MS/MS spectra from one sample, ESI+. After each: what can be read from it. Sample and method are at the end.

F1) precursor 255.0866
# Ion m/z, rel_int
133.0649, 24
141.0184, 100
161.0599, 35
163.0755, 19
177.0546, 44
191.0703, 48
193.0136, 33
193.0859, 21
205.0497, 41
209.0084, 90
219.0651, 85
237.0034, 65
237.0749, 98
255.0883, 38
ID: Likely formula C12H14O6 ([M+H]+, ion C12H15O6+). (p = 0.86). Retention 79 s.
Assigned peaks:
- m/z 255.0883 C12H15O6+ precursor
- m/z 219.0651 C12H11O4+ loss of 2 H2O
- m/z 205.0497 C11H9O4+ loss of CH6O2
- m/z 193.0859 C11H13O3+ loss of CH2O3
- m/z 193.0136 C9H5O5+ loss of C3H10O
- m/z 191.0703 C11H11O3+ loss of CH2O2 + H2O
- m/z 177.0546 C10H9O3+ loss of C2H6O3
- m/z 163.0755 C10H11O2+ loss of C2H4O4
- m/z 161.0599 C10H9O2+ loss of C2H6O4
- m/z 141.0184 C6H5O4+ loss of C6H10O2
- m/z 133.0649 C9H9O+ loss of C3H6O5

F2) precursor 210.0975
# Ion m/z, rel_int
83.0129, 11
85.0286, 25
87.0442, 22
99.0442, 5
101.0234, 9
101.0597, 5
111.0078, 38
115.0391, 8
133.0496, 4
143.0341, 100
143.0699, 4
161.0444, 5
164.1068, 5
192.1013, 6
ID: Tentative composition C7H16NO6+. This spectrum alone may not be enough to confirm it. (p = 0.60). Retention 84 s.
Assigned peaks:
- m/z 161.0444 C6H9O5+ loss of CH7NO
- m/z 143.0341 C6H7O4+ loss of CH9NO2
- m/z 133.0496 C5H9O4+ loss of C2H7NO2
- m/z 115.0391 C5H7O3+ loss of C2H9NO3
- m/z 111.0078 C5H3O3+ loss of C2H13NO3
- m/z 101.0597 C5H9O2+ loss of C2H7NO4
- m/z 101.0234 C4H5O3+ loss of C3H11NO3
- m/z 99.0442 C5H7O2+ loss of C2H9NO4
- m/z 87.0442 C4H7O2+ loss of C3H9NO4
- m/z 85.0286 C4H5O2+ loss of C3H11NO4
- m/z 83.0129 C4H3O2+ loss of C3H13NO4
Chance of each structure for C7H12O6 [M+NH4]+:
- Quinic acid, O=C(O)C1(O)CC(O)C(O)C(O)C1: 0.19
- none of these: 0.81

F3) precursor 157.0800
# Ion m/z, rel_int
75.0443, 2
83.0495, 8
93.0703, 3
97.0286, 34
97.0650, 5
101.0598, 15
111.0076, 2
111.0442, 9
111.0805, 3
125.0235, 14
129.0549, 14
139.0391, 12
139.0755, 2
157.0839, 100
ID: By mass alone: 93.0703 C7H9+. No formula scored well. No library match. Retention 113 s.

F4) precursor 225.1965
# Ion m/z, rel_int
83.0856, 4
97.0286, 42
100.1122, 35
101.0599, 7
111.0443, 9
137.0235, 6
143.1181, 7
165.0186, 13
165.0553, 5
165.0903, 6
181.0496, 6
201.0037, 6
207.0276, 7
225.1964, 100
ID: Composition C13H25N2O+; not identified further. Retention 77 s.

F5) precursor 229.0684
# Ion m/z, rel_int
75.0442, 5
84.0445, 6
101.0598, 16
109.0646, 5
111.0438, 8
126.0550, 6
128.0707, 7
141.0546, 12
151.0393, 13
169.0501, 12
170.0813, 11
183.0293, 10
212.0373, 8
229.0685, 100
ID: Tentative composition C8H14NaO6+. This scan alone may not settle the call. (p = 0.74). Retention 96 s.
Assigned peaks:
- m/z 229.0685 C8H14NaO6+ precursor
- m/z 169.0501 C8H9O4+ loss of H5NaO2
- m/z 151.0393 C8H7O3+ loss of H7NaO3
- m/z 141.0546 C7H9O3+ loss of CH5NaO3
- m/z 111.0438 C6H7O2+ loss of C2H7NaO4
- m/z 109.0646 C7H9O+ loss of CH5NaO5
- m/z 101.0598 C5H9O2+ loss of C3H5NaO4
- m/z 75.0442 C3H7O2+ loss of C5H7NaO4

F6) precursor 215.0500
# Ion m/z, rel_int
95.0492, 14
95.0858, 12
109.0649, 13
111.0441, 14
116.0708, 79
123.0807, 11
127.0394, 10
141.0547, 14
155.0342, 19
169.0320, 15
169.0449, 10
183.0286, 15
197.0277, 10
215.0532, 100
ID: Losses from the precursor: CH2O2 to 169.0449. By mass alone: 141.0547 C7H9O3+, 127.0394 C6H7O3+, 123.0807 C8H11O+, 116.0708 C5H10NO2+, 111.0441 C6H7O2+, 109.0649 C7H9O+, 95.0858 C7H11+, 95.0492 C6H7O+. No formula scored well. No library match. Retention 79 s.

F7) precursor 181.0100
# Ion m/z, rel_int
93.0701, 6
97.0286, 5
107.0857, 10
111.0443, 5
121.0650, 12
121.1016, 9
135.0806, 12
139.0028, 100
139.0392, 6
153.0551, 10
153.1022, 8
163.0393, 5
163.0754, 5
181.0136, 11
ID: By mass alone: 97.0286 C5H5O2+. No formula scored well. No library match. Retention 110 s.

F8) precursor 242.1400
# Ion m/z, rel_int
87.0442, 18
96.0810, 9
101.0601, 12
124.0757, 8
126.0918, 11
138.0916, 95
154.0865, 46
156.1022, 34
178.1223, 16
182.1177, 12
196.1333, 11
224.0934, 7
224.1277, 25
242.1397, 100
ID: Likely formula C12H19NO4 ([M+H]+, ion C12H20NO4+). (p = 0.89). Retention 109 s.
Assigned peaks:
- m/z 242.1397 C12H20NO4+ precursor
- m/z 224.1277 C12H18NO3+ loss of H2O
- m/z 196.1333 C11H18NO2+ loss of CH2O2
- m/z 182.1177 C10H16NO2+ loss of C2H4O2
- m/z 178.1223 C11H16NO+ loss of CH2O2 + H2O
- m/z 156.1022 C8H14NO2+ loss of C4H6O2
- m/z 154.0865 C8H12NO2+ loss of C4H8O2
- m/z 138.0916 C8H12NO+ loss of C4H8O3
- m/z 126.0918 C7H12NO+ loss of C5H8O3
- m/z 124.0757 C7H10NO+ loss of C5H10O3
- m/z 101.0601 C5H9O2+ loss of C7H11NO2
- m/z 96.0810 C6H10N+ loss of C6H10O4
- m/z 87.0442 C4H7O2+ loss of C8H13NO2

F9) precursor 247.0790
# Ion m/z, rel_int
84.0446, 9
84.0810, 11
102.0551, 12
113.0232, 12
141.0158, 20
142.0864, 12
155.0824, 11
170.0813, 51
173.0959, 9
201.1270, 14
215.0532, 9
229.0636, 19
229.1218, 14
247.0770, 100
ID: Losses from the precursor: CH4O to 215.0532. By mass alone: 170.0813 C8H12NO3+, 142.0864 C7H12NO2+, 102.0551 C4H8NO2+, 84.0810 C5H10N+, 84.0446 C4H6NO+. Possible markers: 84.0810 (lysine or pipecolate immonium), 84.0446 (glutamate or glutamine fragment). No formula scored well. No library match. Retention 75 s.

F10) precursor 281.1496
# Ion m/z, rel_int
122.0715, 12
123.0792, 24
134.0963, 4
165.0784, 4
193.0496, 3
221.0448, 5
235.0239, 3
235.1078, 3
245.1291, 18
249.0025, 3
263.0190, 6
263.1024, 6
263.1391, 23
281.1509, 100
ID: Composition C14H21N2O4+; not identified further. This scan alone may not settle the call. Retention 103 s.

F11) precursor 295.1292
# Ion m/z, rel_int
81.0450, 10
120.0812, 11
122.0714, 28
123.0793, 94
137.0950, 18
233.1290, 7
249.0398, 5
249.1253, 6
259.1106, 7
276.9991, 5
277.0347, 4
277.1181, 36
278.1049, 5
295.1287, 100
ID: Composition C14H19N2O5+; not identified further. This scan alone may not settle the call. Retention 111 s.

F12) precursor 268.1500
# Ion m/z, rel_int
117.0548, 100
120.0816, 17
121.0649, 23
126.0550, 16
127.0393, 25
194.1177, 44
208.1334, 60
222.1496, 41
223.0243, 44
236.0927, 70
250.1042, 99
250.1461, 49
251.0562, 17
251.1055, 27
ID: By mass alone: 117.0548 C5H9O3+. No formula scored well. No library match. Retention 78 s.

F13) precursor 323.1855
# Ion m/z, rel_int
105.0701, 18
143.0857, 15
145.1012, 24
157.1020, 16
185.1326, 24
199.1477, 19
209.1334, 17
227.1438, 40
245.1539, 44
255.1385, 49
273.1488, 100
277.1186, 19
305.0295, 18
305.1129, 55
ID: Likely formula C18H26O5 ([M+H]+, ion C18H27O5+). (p = 0.87). Retention 105 s.
Assigned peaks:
- m/z 273.1488 C17H21O3+ loss of CH6O2
- m/z 255.1385 C17H19O2+ loss of CH8O3
- m/z 245.1539 C16H21O2+ loss of C2H6O3
- m/z 227.1438 C16H19O+ loss of C2H8O4
- m/z 209.1334 C16H17+ loss of C2H10O5
- m/z 199.1477 C15H19+ loss of C3H8O5
- m/z 185.1326 C14H17+ loss of C4H10O5
- m/z 157.1020 C12H13+ loss of C6H14O5
- m/z 143.0857 C11H11+ loss of C7H16O5
- m/z 105.0701 C8H9+

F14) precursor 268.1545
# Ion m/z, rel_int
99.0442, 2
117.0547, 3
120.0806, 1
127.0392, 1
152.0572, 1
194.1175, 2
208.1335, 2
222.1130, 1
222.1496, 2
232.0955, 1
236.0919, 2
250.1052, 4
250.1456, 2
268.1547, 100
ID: Likely formula C14H21NO4 ([M+H]+, ion C14H22NO4+). (p = 0.78). Retention 85 s.
Assigned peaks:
- m/z 268.1547 C14H22NO4+ precursor
- m/z 222.1496 C13H20NO2+ loss of CH2O2
- m/z 222.1130 C12H16NO3+ loss of C2H6O
- m/z 208.1335 C12H18NO2+ loss of C2H4O2
- m/z 194.1175 C11H16NO2+ loss of C3H6O2
- m/z 127.0392 C6H7O3+ loss of C8H15NO
- m/z 120.0806 C8H10N+ loss of C6H12O4
- m/z 117.0547 C5H9O3+ loss of C9H13NO
- m/z 99.0442 C5H7O2+ loss of C9H15NO2

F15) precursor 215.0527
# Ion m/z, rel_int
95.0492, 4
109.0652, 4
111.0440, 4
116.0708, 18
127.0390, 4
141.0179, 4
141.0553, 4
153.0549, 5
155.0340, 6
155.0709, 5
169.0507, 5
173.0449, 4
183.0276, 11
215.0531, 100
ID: Losses from the precursor: CH4O to 183.0276. By mass alone: 173.0449 C7H9O5+. No formula scored well. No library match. Retention 86 s.

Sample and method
Source given for the study: environmental samples
Acquired on: Q Exactive
Extract: solid-phase extraction (PPL)
Setting: coral reef, Moorea
Material: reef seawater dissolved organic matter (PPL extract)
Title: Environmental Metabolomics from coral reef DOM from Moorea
